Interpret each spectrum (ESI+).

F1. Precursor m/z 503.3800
90.062   14; 121.064   100 C8H9O+; 122.067   38; 133.085   93; 134.088   25; 147.079   24 C10H11O+; 165.090   60 C10H13O2+; 166.093   30; 177.111   12; 209.116   11 C12H17O3+; 247.204   28 C17H27O+; 248.207   47; 291.228   25; 292.233   47
-> Tentative composition C30H51N2O4+. This scan alone may not settle the call. RT = 929 s

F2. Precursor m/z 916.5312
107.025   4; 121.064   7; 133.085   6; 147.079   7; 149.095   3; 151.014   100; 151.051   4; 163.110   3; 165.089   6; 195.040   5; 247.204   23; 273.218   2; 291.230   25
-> Small ions: 133.085 C6H13O3+, 121.064 C8H9O+. RT = 930 s

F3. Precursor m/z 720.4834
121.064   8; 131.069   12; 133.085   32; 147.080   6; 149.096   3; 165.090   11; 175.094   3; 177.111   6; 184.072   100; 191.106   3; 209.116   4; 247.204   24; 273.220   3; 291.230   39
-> Small ions: 133.085 C6H13O3+, 131.069 C6H11O3+, 121.064 C8H9O+. Often a marker: 133.085 (polyethylene glycol unit); isomers are possible. RT = 932 s

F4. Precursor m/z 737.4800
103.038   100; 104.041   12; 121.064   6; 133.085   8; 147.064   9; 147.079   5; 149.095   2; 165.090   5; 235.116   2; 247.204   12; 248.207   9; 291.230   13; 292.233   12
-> Small ions: 133.085 C6H13O3+, 121.064 C8H9O+, 103.038 C4H7O3+. RT = 935 s

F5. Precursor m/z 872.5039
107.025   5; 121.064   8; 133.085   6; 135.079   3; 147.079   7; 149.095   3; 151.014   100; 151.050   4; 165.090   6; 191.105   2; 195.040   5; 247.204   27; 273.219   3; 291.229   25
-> Tentative composition C48H74NO13+. This scan alone may not settle the call. Much of the strong signal is not assigned to this ion. RT = 944 s

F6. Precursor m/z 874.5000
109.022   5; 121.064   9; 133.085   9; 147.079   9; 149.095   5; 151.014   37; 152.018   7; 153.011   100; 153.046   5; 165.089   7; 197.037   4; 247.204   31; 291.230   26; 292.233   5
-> Small ions: 133.085 C6H13O3+, 121.064 C8H9O+. RT = 947 s

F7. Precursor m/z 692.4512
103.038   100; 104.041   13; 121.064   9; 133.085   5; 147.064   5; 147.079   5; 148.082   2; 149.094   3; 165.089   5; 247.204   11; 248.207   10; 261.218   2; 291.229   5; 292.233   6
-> Small ions: 133.085 C6H13O3+, 121.064 C8H9O+, 103.038 C4H7O3+. RT = 950 s

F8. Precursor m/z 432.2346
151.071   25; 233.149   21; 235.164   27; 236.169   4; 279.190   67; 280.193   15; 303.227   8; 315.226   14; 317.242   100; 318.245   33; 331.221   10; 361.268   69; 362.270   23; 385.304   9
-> Tentative composition C24H34NO6+. This scan alone may not settle the call. Much of the strong signal is not assigned to this ion. RT = 951 s

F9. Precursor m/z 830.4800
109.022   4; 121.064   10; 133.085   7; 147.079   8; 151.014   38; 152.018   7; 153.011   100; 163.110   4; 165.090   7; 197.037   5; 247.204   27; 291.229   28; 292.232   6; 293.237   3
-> Small ions: 133.085 C6H13O3+, 121.064 C8H9O+. RT = 959 s

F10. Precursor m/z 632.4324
121.064   30 C8H9O+; 131.069   29 C6H11O3+; 133.085   75 C6H13O3+; 147.079   15 C10H11O+; 165.090   40 C10H13O2+; 175.094   6; 177.111   15 C8H17O4+; 209.115   17 C12H17O3+; 219.099   8 C13H15O3+; 247.203   51 C17H27O+; 273.216   6; 291.230   100 C19H31O2+; 335.257   8; 403.231   14 C20H35O8+
-> Likely formula C33H58O10 ([M+NH4]+, ion C33H62NO10+). RT = 966 s.
Chance of each structure for C33H58O10 [M+NH4]+: CCCCCCCCCc1ccc(OCCOCCOCCOCCOCCOCCOCCOCCC(=O)OC)cc1: 48%; CCCCCCCCCc1ccc(OCCOCCOCCOCCOCCOCCOCCOCCOCC=O)cc1: 7%; CCCCCCCCCc1ccc(OCCOCCOCCOCCOCCOCCOCCOCCOC(C)=O)cc1: 4%; none of these: 41%

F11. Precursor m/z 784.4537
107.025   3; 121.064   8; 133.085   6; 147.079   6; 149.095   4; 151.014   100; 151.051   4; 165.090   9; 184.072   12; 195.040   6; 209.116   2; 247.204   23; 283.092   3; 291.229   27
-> Small ions: 133.085 C6H13O3+, 121.064 C8H9O+. RT = 967 s

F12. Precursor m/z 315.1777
91.054   4; 93.069   12 C7H9+; 117.069   10 C9H9+ (loss of C7H18O6); 119.048   3; 121.064   100 C8H9O+ (loss of C8H18O5); 133.085   12 C6H13O3+ (loss of C10H14O3); 147.079   6 C10H11O+ (loss of C6H16O5); 165.090   20 C10H13O2+ (loss of C6H14O4); 187.110   5 C13H15O+ (loss of C3H12O5); 233.149   23; 245.149   3
-> [M+H]+ of C16H26O6; best candidate, uncertain: 2-[2-[2-[2-(2-phenoxyethoxy)ethoxy]ethoxy]ethoxy]ethanol, OCCOCCOCCOCCOCCOc1ccccc1. RT = 969 s.
Chance of each structure for C16H26O6 [M+H]+: 2-[2-[2-[2-(2-phenoxyethoxy)ethoxy]ethoxy]ethoxy]ethanol, OCCOCCOCCOCCOCCOc1ccccc1: 64%; none of these: 36%

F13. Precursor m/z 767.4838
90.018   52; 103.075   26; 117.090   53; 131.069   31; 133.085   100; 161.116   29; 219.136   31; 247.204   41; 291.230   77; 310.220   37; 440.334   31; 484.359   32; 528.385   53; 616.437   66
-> Small ions: 161.116 C8H17O3+, 133.085 C6H13O3+, 131.069 C6H11O3+, 117.090 C6H13O2+, 103.075 C5H11O2+. Often a marker: 133.085 (polyethylene glycol unit); isomers are possible. RT = 973 s

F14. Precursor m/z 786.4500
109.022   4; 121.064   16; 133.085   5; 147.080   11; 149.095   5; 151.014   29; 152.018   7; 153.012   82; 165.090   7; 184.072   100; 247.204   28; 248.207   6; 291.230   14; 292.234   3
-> Small ions: 165.090 C10H13O2+, 133.085 C6H13O3+, 121.064 C8H9O+. RT = 974 s

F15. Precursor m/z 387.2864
91.054   41 C7H7+; 93.069   56 C7H9+; 95.085   54 C7H11+; 105.069   35 C8H9+; 107.085   39 C8H11+; 109.100   24 C8H13+; 119.085   47 C9H11+; 121.100   34 C9H13+; 131.085   33 C10H11+; 133.100   34 C10H13+; 145.100   22 C11H13+; 147.116   20 C11H15+; 351.203   83; 387.286   100 precursor
-> Ion formula C25H39O3+; adduct and structure open. RT = 974 s

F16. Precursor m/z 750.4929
103.038   10 C4H7O3+ (*COCC(=O)OC); 117.054   100 C5H9O3+ (*CCOCC(=O)OC); 121.064   12 C8H9O+; 133.085   12 C6H13O3+; 147.079   11 C10H11O+; 149.095   6 C10H13O+; 161.080   16 C7H13O4+ (*CCOCCOCC(=O)OC); 165.090   12 C10H13O2+; 184.072   7; 247.204   38 C17H27O+ (*CCOc1ccc(CCCCCCCCC)cc1); 249.131   5 C11H21O6+ (*CCOCCOCCOCCOCC(=O)OC); 273.219   5 C19H29O+; 291.230   47 C19H31O2+ (*CCOCCOc1ccc(CCCCCCCCC)cc1); 387.286   6 C25H39O3+
-> Likely CCCCCCCCCc1ccc(OCCOCCOCCOCCOCCOCCOCCOCCOCCOCCOCC(=O)OC)cc1 (C38H68O13, [M+NH4]+). RT = 976 s.
Chance of each structure for C38H68O13 [M+NH4]+: CCCCCCCCCc1ccc(OCCOCCOCCOCCOCCOCCOCCOCCOCCOCCOCC(=O)OC)cc1: 72%; CCCCCCCCCc1ccc(OCCOCCOCCOCCOCCOCCOCCOCCOCCOCCOCCC(=O)O)cc1: 5%; none of these: 23%

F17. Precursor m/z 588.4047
121.064   41 C8H9O+; 131.069   35 C6H11O3+; 133.085   93; 147.079   16 C10H11O+; 165.090   66 C10H13O2+; 177.111   24; 209.116   31 C12H17O3+; 247.204   52 C17H27O+; 271.152   11 C14H23O5+; 291.230   100 C19H31O2+; 315.177   9 C16H27O6+; 359.203   58 C18H31O7+; 485.343   14 C27H49O7+ (loss of C4H9NO2); 588.407   9 precursor
-> Likely formula C31H54O9 ([M+NH4]+, ion C31H58NO9+). RT = 980 s.
Chance of each structure for C31H54O9 [M+NH4]+: CCCCCCCCCc1ccc(OCCOCCOCCOCCOCCOCCOCCC(=O)OC)cc1: 48%; CCCCCCCCCc1ccc(OCCOCCOCCOCCOCCOCCOCCCC(=O)O)cc1: 15%; none of these: 37%

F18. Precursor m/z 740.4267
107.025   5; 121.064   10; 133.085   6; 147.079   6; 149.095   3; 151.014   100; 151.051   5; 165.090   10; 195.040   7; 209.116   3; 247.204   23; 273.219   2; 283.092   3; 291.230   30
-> Small ions: 133.085 C6H13O3+, 121.064 C8H9O+. Formula candidates: C35H67NO13P+, score 0.15. RT = 981 s

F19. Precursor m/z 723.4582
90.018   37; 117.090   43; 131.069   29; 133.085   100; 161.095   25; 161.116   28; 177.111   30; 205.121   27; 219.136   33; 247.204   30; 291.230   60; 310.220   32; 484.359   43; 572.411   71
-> Small ions: 161.116 C8H17O3+, 133.085 C6H13O3+, 131.069 C6H11O3+, 117.090 C6H13O2+. Often a marker: 133.085 (polyethylene glycol unit); isomers are possible. Formula candidates: C35H67N2O13+, score 0.27. RT = 987 s

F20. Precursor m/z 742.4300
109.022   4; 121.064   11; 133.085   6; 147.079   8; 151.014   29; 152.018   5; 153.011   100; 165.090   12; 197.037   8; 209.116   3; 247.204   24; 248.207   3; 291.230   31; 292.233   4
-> Small ions: 133.085 C6H13O3+, 121.064 C8H9O+. RT = 987 s

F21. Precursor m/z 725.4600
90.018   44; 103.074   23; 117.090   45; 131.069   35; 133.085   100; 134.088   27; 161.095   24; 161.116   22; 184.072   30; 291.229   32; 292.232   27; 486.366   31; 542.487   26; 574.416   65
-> Small ions: 161.116 C8H17O3+, 133.085 C6H13O3+, 131.069 C6H11O3+, 117.090 C6H13O2+, 103.074 C5H11O2+. Often a marker: 133.085 (polyethylene glycol unit); isomers are possible. RT = 1000 s

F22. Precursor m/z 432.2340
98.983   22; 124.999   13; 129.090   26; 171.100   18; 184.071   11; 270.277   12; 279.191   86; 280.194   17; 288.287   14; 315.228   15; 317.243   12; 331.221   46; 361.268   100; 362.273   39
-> Tentative composition C24H34NO6+. This scan alone may not settle the call. RT = 1010 s

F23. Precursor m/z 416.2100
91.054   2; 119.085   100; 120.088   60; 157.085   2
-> Ion formula C24H31O6+; adduct and structure open. The selected precursor is its M+1 isotope peak. RT = 1011 s

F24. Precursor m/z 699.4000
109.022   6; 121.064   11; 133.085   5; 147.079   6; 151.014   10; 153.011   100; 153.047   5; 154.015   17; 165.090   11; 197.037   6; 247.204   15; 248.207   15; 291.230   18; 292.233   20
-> Small ions: 133.085 C6H13O3+, 121.064 C8H9O+. RT = 1012 s

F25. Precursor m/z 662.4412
103.038   11 C4H7O3+; 117.054   100 C5H9O3+; 117.090   5 C6H13O2+; 121.064   16 C8H9O+; 133.085   12 C6H13O3+; 147.079   11 C10H11O+; 149.095   4 C10H13O+; 161.080   16 C7H13O4+; 165.090   18 C10H13O2+; 209.116   7 C12H17O3+; 247.204   36 C17H27O+; 249.131   5 C11H21O6+; 273.219   4 C19H29O+; 291.230   50 C19H31O2+
-> Tentatively CCCCCCCCCc1ccc(OCCOCCOCCOCCOCCOCCOCCOCCOCC(=O)OC)cc1 or a related isomer (C34H60O11, [M+NH4]+). RT = 1013 s.
Chance of each structure for C34H60O11 [M+NH4]+: CCCCCCCCCc1ccc(OCCOCCOCCOCCOCCOCCOCCOCCOCC(=O)OC)cc1: 41%; CCCCCCCCCc1ccc(OCCOCCOCCOCCOCCOCCOCCOCCOCCC(=O)O)cc1: 17%; none of these: 42%

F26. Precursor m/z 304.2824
118.085   3 C5H12NO2+ (loss of C12H26O); 122.080   17 C4H12NO3+ (loss of C13H26); 143.159   1; 194.117   1; 212.236   2 C14H30N+ (loss of C3H8O3); 256.262   38 C16H34NO+ (loss of CH4O2); 259.200   1; 286.272   3 C17H36NO2+ (loss of H2O); 304.282   100 precursor
-> Tentatively N,N-bis(2-hydroxyethyl)tridecan-1-amine oxide, CCCCCCCCCCCCC[N+]([O-])(CCO)CCO or a related isomer (C17H37NO3, [M+H]+). Class: Organonitrogen compounds. RT = 1023 s.
Chance of each structure for C17H37NO3 [M+H]+: N,N-bis(2-hydroxyethyl)tridecan-1-amine oxide, CCCCCCCCCCCCC[N+]([O-])(CCO)CCO: 39%; none of these: 61%

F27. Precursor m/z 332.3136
118.085   1 C5H12NO2+; 122.080   14 C4H12NO3+; 284.293   10 C18H38NO+ (loss of CH4O2); 314.303   2 C19H40NO2+ (loss of H2O); 332.313   100 precursor
-> Tentative composition C19H42NO3+. RT = 1039 s

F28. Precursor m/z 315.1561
95.085   1 C7H11+; 104.070   1; 106.086   1; 111.080   1 C7H11O+; 118.086   1; 139.074   2 C8H11O2+ (loss of C11H12O2); 177.090   4 C11H13O2+ (loss of C8H10O2); 233.149   3; 245.149   2; 259.095   6 C15H15O4+ (loss of C4H8); 259.168   1 C17H23O2+ (loss of C2O2); 287.162   3 C18H23O3+ (loss of CO); 296.293   1; 315.157   100 precursor
-> Tentative composition C19H23O4+. This scan alone may not settle the call. RT = 1056 s

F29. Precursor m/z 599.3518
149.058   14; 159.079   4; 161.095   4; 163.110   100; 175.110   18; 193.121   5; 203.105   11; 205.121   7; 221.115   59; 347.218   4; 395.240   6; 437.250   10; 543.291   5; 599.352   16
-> Formula candidates: C35H51O8+, score 0.68. If right, neutral C35H50O8, [M+H]+. Under C35H51O8+: fragment formulas: 543.291 C31H43O8+, 437.250 C24H37O7+, 395.240 C22H35O6+, 221.115 C13H17O3+, 205.121 C13H17O2+, 203.105 C13H15O2+, 193.121 C12H17O2+, 175.110 C12H15O+, 163.110 C11H15O+, 149.058 C9H9O2+. RT = 1057 s

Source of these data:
Organism: Homo sapiens
MS platform: LTQ Orbitrap Velos
Preparation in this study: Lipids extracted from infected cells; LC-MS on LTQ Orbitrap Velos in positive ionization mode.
Treatment: mock infection
Time: 0 h post-infection
Strain: 2B4
Method: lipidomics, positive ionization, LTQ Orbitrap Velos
Dose: MOI 5
Material: cells
Study: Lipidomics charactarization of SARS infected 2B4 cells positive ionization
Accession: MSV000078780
